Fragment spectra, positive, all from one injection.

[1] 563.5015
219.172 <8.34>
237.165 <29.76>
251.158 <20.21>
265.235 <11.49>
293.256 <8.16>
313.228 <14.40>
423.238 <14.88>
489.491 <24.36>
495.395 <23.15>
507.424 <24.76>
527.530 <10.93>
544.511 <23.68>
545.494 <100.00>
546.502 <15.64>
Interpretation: Ion formula probably C36H67O4+. A better scan would help confirm this. It comes off at 16.6 min.

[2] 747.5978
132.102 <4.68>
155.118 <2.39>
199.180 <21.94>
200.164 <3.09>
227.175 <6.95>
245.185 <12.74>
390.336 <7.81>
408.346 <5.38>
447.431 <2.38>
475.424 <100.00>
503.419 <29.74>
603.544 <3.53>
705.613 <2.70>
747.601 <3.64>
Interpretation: Candidate ion formulas, none certain: C41H84N2O7P+ 0.71. If right, neutral C41H83N2O7P, [M+H]+. If C41H84N2O7P+: fragment formulas: 503.419 C29H60O4P+, 475.424 C28H60O3P+, 408.346 C25H46NO3+, 390.336 C25H44NO2+, 245.185 C12H25N2O3+, 227.175 C12H23N2O2+, 199.180 C11H23N2O+, 132.102 C6H14NO2+. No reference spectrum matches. It comes off at 16.6 min.

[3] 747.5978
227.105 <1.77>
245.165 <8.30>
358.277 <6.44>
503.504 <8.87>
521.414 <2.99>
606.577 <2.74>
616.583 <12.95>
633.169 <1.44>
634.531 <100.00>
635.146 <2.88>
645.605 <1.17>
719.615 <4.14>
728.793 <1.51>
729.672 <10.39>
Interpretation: Candidate ion formulas, none certain: C41H84N2O7P+ 0.72. If right, neutral C41H83N2O7P, [M+H]+. If C41H84N2O7P+: main product ions: 634.531 C39H73NO3P+, 245.165 C15H21N2O+. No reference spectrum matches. It comes off at 16.6 min.

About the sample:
Source given for the study: soil microbial community
MS platform: LTQ Orbitrap Velos Pro
Study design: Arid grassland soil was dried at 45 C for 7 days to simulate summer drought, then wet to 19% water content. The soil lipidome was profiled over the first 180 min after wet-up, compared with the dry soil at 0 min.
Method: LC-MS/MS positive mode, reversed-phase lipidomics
Material: arid grassland soil
Time: 30 min after wet-up
Treatment: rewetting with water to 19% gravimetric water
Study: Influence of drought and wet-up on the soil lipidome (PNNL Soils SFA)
Tags: soil lipidomics, drought, wet-up
